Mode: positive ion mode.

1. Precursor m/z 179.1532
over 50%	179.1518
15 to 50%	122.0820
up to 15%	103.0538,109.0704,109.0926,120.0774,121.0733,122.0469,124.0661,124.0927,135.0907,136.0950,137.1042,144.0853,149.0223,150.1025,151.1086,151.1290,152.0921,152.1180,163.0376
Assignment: C11H19N2+; most likely C11H18N2 as [M+H]+. No structure assigned. Retention time: 181 s.

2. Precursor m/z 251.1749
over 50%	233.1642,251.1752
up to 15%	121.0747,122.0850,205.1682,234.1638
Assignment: Mass differences fit H2O to 233.1642. Candidate ion formulas, none certain: C14H23N2O2+ 0.83; C12H28O3P+ 0.14. The first would be C14H22N2O2 as [M+H]+. Under C14H23N2O2+: fragments: 233.1642 C14H21N2O+, 205.1682 C13H21N2+, 121.0747 C7H9N2+. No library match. Retention time: 182 s.

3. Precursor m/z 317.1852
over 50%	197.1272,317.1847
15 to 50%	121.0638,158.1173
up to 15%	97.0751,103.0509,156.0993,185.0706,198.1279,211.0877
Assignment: Candidate ion formulas, none certain: C18H25N2O3+ 0.64. The first would be C18H24N2O3 as [M+H]+. Under C18H25N2O3+: fragment formulas: 197.1272 C10H17N2O2+, 185.0706 C11H9N2O+, 158.1173 C8H16NO2+, 156.0993 C8H14NO2+, 121.0638 C8H9O+, 103.0509 C3H7N2O2+, 97.0751 C5H9N2+. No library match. Retention time: 185 s.

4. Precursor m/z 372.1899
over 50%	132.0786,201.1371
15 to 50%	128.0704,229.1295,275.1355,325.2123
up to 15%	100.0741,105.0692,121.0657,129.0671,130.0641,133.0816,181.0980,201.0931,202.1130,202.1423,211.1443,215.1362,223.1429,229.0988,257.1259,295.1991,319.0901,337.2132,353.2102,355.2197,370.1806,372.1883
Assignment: Best ion formula, uncertain: C20H26N3O4+. Retention time: 185 s.
Fragment ions: 372.1883 C20H26N3O4+ precursor | 275.1355 C15H19N2O3+ | 257.1259 C15H17N2O2+ | 229.0988 C18H13+ | 223.1429 C12H19N2O2+ | 215.1362 C10H19N2O3+ | 211.1443 C11H19N2O2+ | 201.1371 C13H17N2+ | 132.0786 C9H10N+ | 130.0641 C9H8N+ | 128.0704 C6H10NO2+ | 105.0692 C8H9+ | 100.0741 C5H10NO+

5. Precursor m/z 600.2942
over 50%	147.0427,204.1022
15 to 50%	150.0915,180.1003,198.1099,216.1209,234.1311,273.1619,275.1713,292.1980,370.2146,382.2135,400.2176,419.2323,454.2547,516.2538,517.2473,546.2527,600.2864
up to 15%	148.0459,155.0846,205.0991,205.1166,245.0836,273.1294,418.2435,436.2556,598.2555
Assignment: Low-mass fragments fit 155.0846 C12H11+. Candidate ion formulas, none certain: C36H42NO7+ 0.15. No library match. Retention time: 188 s.

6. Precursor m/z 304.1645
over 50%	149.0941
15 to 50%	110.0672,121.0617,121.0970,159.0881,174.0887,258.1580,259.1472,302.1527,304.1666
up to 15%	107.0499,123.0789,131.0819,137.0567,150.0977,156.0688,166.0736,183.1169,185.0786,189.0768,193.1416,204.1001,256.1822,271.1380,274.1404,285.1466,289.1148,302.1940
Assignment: Best ion formula, uncertain: C16H22N3O3+. Retention time: 190 s.
Fragment ions: 304.1666 C16H22N3O3+ precursor | 258.1580 C15H20N3O+ | 204.1001 C12H14NO2+ | 183.1169 C14H15+ | 174.0887 C11H12NO+ | 149.0941 C10H13O+ | 131.0819 C5H11N2O2+ | 123.0789 C8H11O+ | 121.0970 C4H13N2O2+ | 107.0499 C7H7O+

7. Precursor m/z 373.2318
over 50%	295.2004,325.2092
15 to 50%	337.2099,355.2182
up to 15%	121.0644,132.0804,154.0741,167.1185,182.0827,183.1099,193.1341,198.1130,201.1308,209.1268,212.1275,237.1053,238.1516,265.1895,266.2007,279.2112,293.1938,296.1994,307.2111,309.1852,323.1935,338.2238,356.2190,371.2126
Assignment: Mass differences fit H2O to 355.2182, 2 H2O to 337.2099. Candidate ion formulas, none certain: C18H33N2O6+ 0.76. The first would be C18H32N2O6 as [M+H]+. Under C18H33N2O6+: fragment formulas: 355.2182 C18H31N2O5+, 337.2099 C18H29N2O4+, 325.2092 C17H29N2O4+, 323.1935 C17H27N2O4+, 307.2111 C15H31O6+, 295.2004 C16H27N2O3+, 293.1938 C14H29O6+, 265.1895 C15H25N2O2+, 237.1053 C8H17N2O6+, 212.1275 C11H18NO3+, 209.1268 C11H17N2O2+, 193.1341 C11H17N2O+, 183.1099 C9H15N2O2+, 132.0804 C9H10N+, 121.0644 C8H9O+. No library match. Retention time: 191 s.

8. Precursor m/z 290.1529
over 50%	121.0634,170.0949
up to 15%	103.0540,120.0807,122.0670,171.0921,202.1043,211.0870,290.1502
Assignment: Low-mass fragments fit 120.0807 C8H10N+, 103.0540 C8H7+. Formula: undetermined. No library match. Retention time: 201 s.

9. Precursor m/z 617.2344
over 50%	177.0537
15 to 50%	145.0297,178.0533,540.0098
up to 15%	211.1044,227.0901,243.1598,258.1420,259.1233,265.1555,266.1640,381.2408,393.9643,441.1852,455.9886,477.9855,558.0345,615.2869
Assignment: C30H37N2O12+; most likely C30H36N2O12 as [M+H]+. No structure assigned. This scan alone may not settle the call. Retention time: 206 s.
Fragment ions: 381.2408 C25H33O3+ | 259.1233 C18H15N2+ | 227.0901 C11H15O5+ | 177.0537 C10H9O3+
Possible structures for C30H36N2O12 [M+H]+ (probability): COc1cc(C=CC(=O)NCCCCNC(=O)C=Cc2ccc(OC3OC(C(=O)O)C(O)C(O)C3O)c(OC)c2)ccc1O (in silico): 0.16 | other: 0.84

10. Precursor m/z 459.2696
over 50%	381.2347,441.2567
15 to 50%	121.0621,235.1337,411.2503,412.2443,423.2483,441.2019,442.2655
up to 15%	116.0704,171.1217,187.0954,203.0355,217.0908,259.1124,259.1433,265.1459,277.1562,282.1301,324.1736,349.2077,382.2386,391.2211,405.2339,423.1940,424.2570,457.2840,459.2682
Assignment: Mass differences fit H2O to 441.2567, 2 H2O to 423.2483, 3 H2O to 405.2339. Low-mass fragments fit 116.0704 C5H10NO2+. Candidate ion formulas, none certain: C22H39N2O8+ 0.43. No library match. Retention time: 209 s.

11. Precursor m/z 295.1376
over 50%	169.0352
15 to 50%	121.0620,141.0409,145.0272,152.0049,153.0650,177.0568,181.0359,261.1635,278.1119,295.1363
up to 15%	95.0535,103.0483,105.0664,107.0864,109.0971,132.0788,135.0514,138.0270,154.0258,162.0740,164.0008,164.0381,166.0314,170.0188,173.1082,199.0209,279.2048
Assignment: Mass differences fit NH3 to 278.1119. Low-mass fragments fit 107.0864 C8H11+, 103.0483 C3H7N2O2+. Candidate ion formulas, none certain: C13H19N4O4+ 0.47. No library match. Retention time: 212 s.

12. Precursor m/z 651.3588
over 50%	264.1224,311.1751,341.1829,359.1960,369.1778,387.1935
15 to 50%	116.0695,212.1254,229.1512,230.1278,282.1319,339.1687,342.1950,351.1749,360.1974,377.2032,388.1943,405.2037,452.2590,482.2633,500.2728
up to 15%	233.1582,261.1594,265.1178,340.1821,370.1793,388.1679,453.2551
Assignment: C32H51N4O10+; most likely C32H50N4O10 as [M+H]+. No structure assigned. Likely class: Carboxylic acids and derivatives. This scan alone may not settle the call. Retention time: 215 s.
Fragment ions: 500.2728 C27H38N3O6+ | 388.1679 C16H26N3O8+ | 387.1935 C14H31N2O10+ | 359.1960 C20H27N2O4+ | 342.1950 C23H24N3+ | 282.1319 C14H20NO5+ | 265.1178 C13H17N2O4+ | 264.1224 C14H18NO4+ | 233.1582 C9H21N4O3+ | 230.1278 C13H16N3O+ | 229.1512 C11H21N2O3+ | 116.0695 C5H10NO2+
Possible structures for C32H50N4O10 [M+H]+ (probability): CC(C)CC(NC(=O)C(Cc1ccccc1)NCC(=O)C(O)C(O)C(O)CO)C(=O)NC(CC(C)C)C(=O)N1CCCC1C(=O)O (in silico): 0.14 | other: 0.86

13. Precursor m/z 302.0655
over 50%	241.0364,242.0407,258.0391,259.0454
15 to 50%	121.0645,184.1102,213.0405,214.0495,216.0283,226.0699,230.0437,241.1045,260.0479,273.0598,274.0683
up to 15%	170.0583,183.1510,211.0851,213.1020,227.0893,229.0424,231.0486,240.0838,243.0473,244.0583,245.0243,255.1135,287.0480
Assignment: Best ion formula, uncertain: C15H12NO6+. Retention time: 222 s.
Fragment ions: 274.0683 C14H12NO5+ | 258.0391 C13H8NO5+ | 244.0583 C13H10NO4+ | 230.0437 C12H8NO4+ | 216.0283 C11H6NO4+ | 214.0495 C12H8NO3+ | 170.0583 C11H8NO+
Possible structures for C15H11NO6 [M+H]+ (probability): COc1c(O)cc2oc3cc(C)ncc3c(=O)c2c1C(=O)O: 0.10 | other: 0.90

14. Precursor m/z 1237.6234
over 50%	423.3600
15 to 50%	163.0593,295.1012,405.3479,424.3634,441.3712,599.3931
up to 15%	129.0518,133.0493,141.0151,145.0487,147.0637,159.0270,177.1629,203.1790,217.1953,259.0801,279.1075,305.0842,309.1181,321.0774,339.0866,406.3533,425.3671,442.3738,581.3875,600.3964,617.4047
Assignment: Tentatively CC1OC(OC2C(OC3C(OC4CCC5(C)C(CCC6(C)C5CC=C5C7CC(C)(C)CC(OC8OCC(O)C(O)C8OC8OC(CO)C(O)C(O)C8O)C7(C)CCC56C)C4(C)CO)OC(C(=O)O)C(O)C3O)OC(CO)C(O)C2O)C(O)C(O)C1O or a related isomer (C59H96O27, [M+H]+). Retention time: 232 s.
Fragment ions: 441.3712 C30H49O2+ | 423.3600 C30H47O+ | 405.3479 C30H45+ | 321.0774 C12H17O10+ | 309.1181 C12H21O9+ | 305.0842 C12H17O9+ | 295.1012 C11H19O9+ | 279.1075 C11H19O8+ | 259.0801 C11H15O7+ | 217.1953 C16H25+ | 203.1790 C15H23+ | 177.1629 C13H21+ | 163.0593 C6H11O5+ | 159.0270 C6H7O5+ | 147.0637 C6H11O4+ | 145.0487 C6H9O4+ | 133.0493 C5H9O4+
Possible structures for C59H96O27 [M+H]+ (probability): CC1OC(OC2C(OC3C(C(=O)O)OC(OC4CCC5(C)C(CCC6(C)C5CCC57OCC8(CCC(C)(C)CC85)C(O)CC67C)C4(C)C)C(OC4OC(CO)C(OC5OC(CO)C(O)C5O)C(O)C4O)C3O)OC(CO)C(O)C2O)C(O)C(O)C1O: 0.07 | CC1OC(OC2C(OC3C(O)C(C(=O)O)OC(OC4CCC5(C)C(CCC6(C)C5CCC57OCC8(CCC(C)(C)CC85)C(O)CC67C)C4(C)C)C3OC3OC(CO)C(OC4OCC(O)C(O)C4O)C(O)C3O)OC(CO)C(O)C2O)C(O)C(O)C1O: 0.06 | CC1OC(OC2C(OC3C(OC4CCC5(C)C(CCC6(C)C5CC=C5C7CC(C)(C)CC(OC8OCC(O)C(O)C8OC8OC(CO)C(O)C(O)C8O)C7(C)CCC56C)C4(C)CO)OC(C(=O)O)C(O)C3O)OC(CO)C(O)C2O)C(O)C(O)C1O: 0.04 | other: 0.83

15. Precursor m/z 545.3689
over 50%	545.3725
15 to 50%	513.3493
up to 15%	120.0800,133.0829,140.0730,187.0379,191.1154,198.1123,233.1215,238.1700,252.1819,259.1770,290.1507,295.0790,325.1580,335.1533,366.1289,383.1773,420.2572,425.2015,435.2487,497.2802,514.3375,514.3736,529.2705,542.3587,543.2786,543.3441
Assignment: Low-mass fragments fit 120.0800 C8H10N+. Often a marker: 120.0800 (phenylalanine immonium); isomers are possible. Formula: undetermined. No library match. Retention time: 237 s.

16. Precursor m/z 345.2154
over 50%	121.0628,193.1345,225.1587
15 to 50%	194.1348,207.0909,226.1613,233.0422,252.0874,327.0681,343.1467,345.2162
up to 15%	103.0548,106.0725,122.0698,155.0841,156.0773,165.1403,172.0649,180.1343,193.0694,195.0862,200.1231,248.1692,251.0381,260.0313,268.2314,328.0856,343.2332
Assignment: Best ion formula, uncertain: C20H29N2O3+. Retention time: 239 s.

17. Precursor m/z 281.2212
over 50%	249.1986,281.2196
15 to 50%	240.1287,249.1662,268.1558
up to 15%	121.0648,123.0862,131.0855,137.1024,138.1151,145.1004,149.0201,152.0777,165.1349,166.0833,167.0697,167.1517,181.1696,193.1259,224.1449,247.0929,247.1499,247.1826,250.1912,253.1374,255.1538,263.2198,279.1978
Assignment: Low-mass fragments fit 145.1004 C11H13+, 131.0855 C10H11+. Formula: undetermined. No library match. Retention time: 239 s.

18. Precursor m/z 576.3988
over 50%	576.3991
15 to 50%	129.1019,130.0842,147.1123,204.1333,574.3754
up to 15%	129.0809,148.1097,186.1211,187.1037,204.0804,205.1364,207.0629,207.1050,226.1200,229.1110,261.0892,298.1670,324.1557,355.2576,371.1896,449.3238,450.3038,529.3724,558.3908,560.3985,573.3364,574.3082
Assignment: Best ion formula, uncertain: C32H54N3O6+. Retention time: 246 s.
Fragment ions: 576.3991 C32H54N3O6+ precursor | 558.3908 C32H52N3O5+ | 449.3238 C27H45O5+ | 324.1557 C15H22N3O5+ | 261.0892 C18H13O2+ | 226.1200 C15H16NO+ | 207.0629 C11H11O4+ | 204.1333 C8H18N3O3+ | 204.0804 C15H10N+ | 186.1211 C8H16N3O2+ | 148.1097 C10H14N+ | 147.1123 C6H15N2O2+ | 130.0842 C6H12NO2+ | 129.1019 C6H13N2O+

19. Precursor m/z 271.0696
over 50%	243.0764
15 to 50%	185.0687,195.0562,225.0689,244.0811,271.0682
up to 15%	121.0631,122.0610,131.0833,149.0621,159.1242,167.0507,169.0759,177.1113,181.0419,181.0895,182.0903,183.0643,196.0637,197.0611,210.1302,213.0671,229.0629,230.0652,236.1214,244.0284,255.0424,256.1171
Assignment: Best ion formula, uncertain: C14H11N2O4+. Retention time: 252 s.
Fragment ions: 271.0682 C14H11N2O4+ precursor | 243.0764 C13H11N2O3+ | 185.0687 C11H9N2O+ | 169.0759 C11H9N2+
Possible structures for C14H10N2O4 [M+H]+ (probability): 1,5-diamino-4,8-dihydroxyanthracene-9,10-dione, Nc1ccc(O)c2c1C(=O)c1c(O)ccc(N)c1C2=O: 0.19 | 1,8-diamino-4,5-dihydroxyanthracene-9,10-dione, Nc1ccc(O)c2c1C(=O)c1c(N)ccc(O)c1C2=O: 0.07 | other: 0.74

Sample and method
Source given for the study: animalia
Acquired on: maXis
Preparation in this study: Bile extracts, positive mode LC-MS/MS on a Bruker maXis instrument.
Method: positive mode LC-MS/MS, maXis
Material: bile
Study: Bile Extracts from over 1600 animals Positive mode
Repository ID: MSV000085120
